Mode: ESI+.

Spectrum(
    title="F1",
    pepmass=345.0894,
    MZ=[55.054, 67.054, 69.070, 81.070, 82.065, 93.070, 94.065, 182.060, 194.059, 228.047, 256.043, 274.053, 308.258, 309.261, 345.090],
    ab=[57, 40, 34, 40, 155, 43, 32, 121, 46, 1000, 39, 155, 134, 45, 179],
    ion=["C4H7+", "C5H7+", "", "", "C5H8N+", "C7H9+", "", "C12H8NO+ loss of C5H9NO3S", "C13H8NO+ loss of C4H9NO3S", "C13H10NOS+ loss of C4H7NO3", "", "C14H12NO3S+ loss of C3H5NO", "", "", "C17H17N2O4S+ precursor"]
)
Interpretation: C17H17N2O4S+; most likely C17H16N2O4S as [M+H]+. No structure assigned. (p = 0.80). RT 5.4 min.

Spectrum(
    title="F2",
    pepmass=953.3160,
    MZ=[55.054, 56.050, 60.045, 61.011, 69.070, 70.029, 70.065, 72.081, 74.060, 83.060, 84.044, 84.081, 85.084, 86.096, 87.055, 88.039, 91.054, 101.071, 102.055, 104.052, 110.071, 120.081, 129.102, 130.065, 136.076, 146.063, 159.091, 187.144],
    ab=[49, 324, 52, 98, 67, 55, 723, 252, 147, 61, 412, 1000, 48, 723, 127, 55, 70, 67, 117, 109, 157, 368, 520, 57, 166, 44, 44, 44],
    ion=["C4H7+", "C3H6N+", "C2H6NO+", "", "C5H9+", "C3H4NO+", "C4H8N+", "C4H10N+", "C3H8NO+", "C4H7N2+", "C4H6NO+", "C5H10N+", "", "C5H12N+", "C3H7N2O+", "C3H6NO2+", "C7H7+", "C4H9N2O+", "C4H8NO2+", "", "", "C8H10N+", "C6H13N2O+", "C9H8N+", "C8H10NO+", "", "C10H11N2+", "C9H19N2O2+"]
)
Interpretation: Best ion formula, uncertain: C46H53N2O20+. This ion alone may not settle the call. (p = 0.70). RT 5.4 min.

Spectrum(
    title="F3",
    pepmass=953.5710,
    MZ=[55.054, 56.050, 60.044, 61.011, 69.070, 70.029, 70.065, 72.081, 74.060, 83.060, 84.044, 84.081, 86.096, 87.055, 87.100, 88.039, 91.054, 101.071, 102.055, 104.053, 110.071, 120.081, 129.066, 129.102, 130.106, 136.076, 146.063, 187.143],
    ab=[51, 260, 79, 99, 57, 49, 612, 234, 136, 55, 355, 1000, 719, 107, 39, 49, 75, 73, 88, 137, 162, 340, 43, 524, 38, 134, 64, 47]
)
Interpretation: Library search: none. No confident formula. Low-mass fragments fit 136.076 C8H10NO+, 129.102 C6H13N2O+, 120.081 C8H10N+, 110.071 C5H8N3+, 102.055 C4H8NO2+, 101.071 C4H9N2O+, 91.054 C7H7+, 87.055 C3H7N2O+, 86.096 C5H12N+, 84.081 C5H10N+, 84.044 C4H6NO+, 83.060 C4H7N2+, 74.060 C3H8NO+, 72.081 C4H10N+, 70.065 C4H8N+, 69.070 C5H9+, 60.044 C2H6NO+, 56.050 C3H6N+, 55.054 C4H7+. RT 5.4 min.

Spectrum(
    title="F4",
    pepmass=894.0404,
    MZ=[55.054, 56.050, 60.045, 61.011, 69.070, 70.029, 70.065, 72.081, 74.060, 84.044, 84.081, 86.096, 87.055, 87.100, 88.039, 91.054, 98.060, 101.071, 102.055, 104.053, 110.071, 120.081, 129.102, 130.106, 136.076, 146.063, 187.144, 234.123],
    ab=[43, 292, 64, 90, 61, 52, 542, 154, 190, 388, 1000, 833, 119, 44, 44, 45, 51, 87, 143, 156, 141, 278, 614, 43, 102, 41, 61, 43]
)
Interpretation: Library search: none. No confident formula. Low-mass fragments fit 136.076 C8H10NO+, 129.102 C6H13N2O+, 120.081 C8H10N+, 110.071 C5H8N3+, 102.055 C4H8NO2+, 101.071 C4H9N2O+, 98.060 C5H8NO+, 87.055 C3H7N2O+, 86.096 C5H12N+, 84.081 C5H10N+, 84.044 C4H6NO+, 74.060 C3H8NO+, 72.081 C4H10N+, 70.065 C4H8N+, 70.029 C3H4NO+, 69.070 C5H9+, 60.045 C2H6NO+, 56.050 C3H6N+. RT 5.4 min.

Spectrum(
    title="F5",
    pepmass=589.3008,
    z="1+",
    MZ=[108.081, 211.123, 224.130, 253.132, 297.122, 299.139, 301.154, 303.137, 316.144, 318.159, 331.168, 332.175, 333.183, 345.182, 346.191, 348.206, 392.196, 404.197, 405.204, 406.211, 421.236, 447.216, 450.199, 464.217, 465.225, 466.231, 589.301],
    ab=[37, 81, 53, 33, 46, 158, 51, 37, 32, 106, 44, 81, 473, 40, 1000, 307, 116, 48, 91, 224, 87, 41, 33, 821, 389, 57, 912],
    ion=["", "C14H15N2+", "", "", "C17H17N2O3+", "C17H19N2O3+", "C17H21N2O3+", "", "", "C20H20N3O+", "C23H23O2+", "C21H22N3O+", "C21H23N3O+•", "", "C22H24N3O+", "C22H26N3O+", "C23H26N3O3+ loss of C10H15NO3", "C24H26N3O3+ loss of C9H15NO3", "", "C24H28N3O3+ loss of C9H13NO3", "C27H33O4+ loss of C6H8N4O2", "C28H31O5+ loss of C5H10N4O", "", "C26H30N3O5+ loss of C7H11NO", "", "C26H32N3O5+ loss of C7H9NO", "C33H41N4O6+ precursor"]
)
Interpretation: C33H41N4O6+; most likely C33H40N4O6 as [M+H]+. No structure assigned. (p = 0.85). RT 5.4 min.
Ranked candidates for C33H40N4O6 [M+H]+: CC=C1C(=CC2=NC(=Cc3[nH]c(CC4NC(=O)C(CC)=C4C)c(C)c3CCC(=O)O)C(CCC(=O)O)=C2C)NC(=O)C1C (in silico): 10% | other: 90%

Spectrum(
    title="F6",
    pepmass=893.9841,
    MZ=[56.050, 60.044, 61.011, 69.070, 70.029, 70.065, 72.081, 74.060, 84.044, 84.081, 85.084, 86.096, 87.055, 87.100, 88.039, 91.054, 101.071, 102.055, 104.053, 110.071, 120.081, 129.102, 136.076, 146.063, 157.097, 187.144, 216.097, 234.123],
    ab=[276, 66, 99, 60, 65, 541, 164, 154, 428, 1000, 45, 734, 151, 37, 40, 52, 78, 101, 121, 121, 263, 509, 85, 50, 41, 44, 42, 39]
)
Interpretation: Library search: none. No confident formula. Low-mass fragments fit 136.076 C8H10NO+, 129.102 C6H13N2O+, 120.081 C8H10N+, 110.071 C5H8N3+, 102.055 C4H8NO2+, 101.071 C4H9N2O+, 91.054 C7H7+, 87.055 C3H7N2O+, 86.096 C5H12N+, 84.081 C5H10N+, 84.044 C4H6NO+, 74.060 C3H8NO+, 72.081 C4H10N+, 70.065 C4H8N+, 70.029 C3H4NO+, 69.070 C5H9+, 60.044 C2H6NO+, 56.050 C3H6N+. RT 5.4 min.

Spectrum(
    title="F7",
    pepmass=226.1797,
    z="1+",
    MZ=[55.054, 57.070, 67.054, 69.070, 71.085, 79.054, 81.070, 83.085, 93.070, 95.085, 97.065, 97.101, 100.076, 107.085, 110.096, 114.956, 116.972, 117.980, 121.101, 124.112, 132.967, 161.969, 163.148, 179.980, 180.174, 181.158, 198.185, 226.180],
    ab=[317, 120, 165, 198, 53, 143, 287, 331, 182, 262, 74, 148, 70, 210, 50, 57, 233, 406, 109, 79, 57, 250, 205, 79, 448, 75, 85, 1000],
    ion=["C4H7+ loss of C9H17NO2", "C4H9+ loss of C9H15NO2", "C5H7+ loss of C8H17NO2", "C5H9+ loss of C8H15NO2", "C5H11+ loss of C8H13NO2", "C6H7+ loss of C7H17NO2", "C6H9+ loss of C7H15NO2", "C6H11+ loss of C7H13NO2", "C7H9+ loss of C6H15NO2", "C7H11+ loss of C6H13NO2", "C6H9O+ loss of C7H15NO", "C7H13+ loss of C6H11NO2", "C5H10NO+ loss of C8H14O", "C8H11+ loss of C5H13NO2", "C7H12N+ loss of C6H12O2", "", "", "", "C9H13+ loss of C4H11NO2", "C8H14N+ loss of C5H10O2", "", "", "C12H19+ loss of CH5NO2", "", "C12H22N+ loss of CH2O2", "C12H21O+ loss of CH3NO", "C12H24NO+ loss of CO", "C13H24NO2+ precursor"]
)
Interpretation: Best ion formula, uncertain: C13H24NO2+. (p = 0.81). RT 5.4 min.
Ranked candidates for C13H25NO3 [M+H-H2O]+: 13-amino-13-oxotridecanoic acid, NC(=O)CCCCCCCCCCCC(=O)O (in silico): 11% | other: 89%

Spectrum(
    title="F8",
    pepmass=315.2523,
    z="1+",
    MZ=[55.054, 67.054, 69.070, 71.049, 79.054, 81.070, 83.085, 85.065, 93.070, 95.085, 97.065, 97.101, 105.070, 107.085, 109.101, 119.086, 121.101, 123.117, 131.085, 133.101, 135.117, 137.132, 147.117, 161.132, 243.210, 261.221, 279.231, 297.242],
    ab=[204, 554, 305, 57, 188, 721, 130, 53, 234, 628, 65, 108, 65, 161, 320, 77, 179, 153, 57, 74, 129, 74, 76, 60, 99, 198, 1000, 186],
    ion=["C4H7+", "C5H7+", "C5H9+", "C4H7O+", "C6H7+", "C6H9+", "C6H11+", "C5H9O+", "C7H9+", "C7H11+", "C6H9O+", "C7H13+", "C8H9+", "C8H11+", "C8H13+", "C9H11+ loss of C9H24O4", "C9H13+ loss of C9H22O4", "C9H15+ loss of C9H20O4", "C10H11+ loss of C8H24O4", "C10H13+ loss of C8H22O4", "C10H15+ loss of C8H20O4", "C10H17+ loss of C8H18O4", "C11H15+ loss of C7H20O4", "C12H17+ loss of C6H18O4", "C18H27+ loss of H8O4", "C18H29O+ loss of 3 H2O", "C18H31O2+ loss of 2 H2O", "C18H33O3+ loss of H2O"]
)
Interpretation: Tentatively the lipid FA 18:1;O2 (C18H34O4, [M+H]+). (p = 0.55). RT 5.5 min.

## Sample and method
Organism: Mus musculus
MS platform: Q Exactive
Sample metadata: extract: 70% methanol; material: cecum
Data set: BAAT knockout mouse metabolome
Accession: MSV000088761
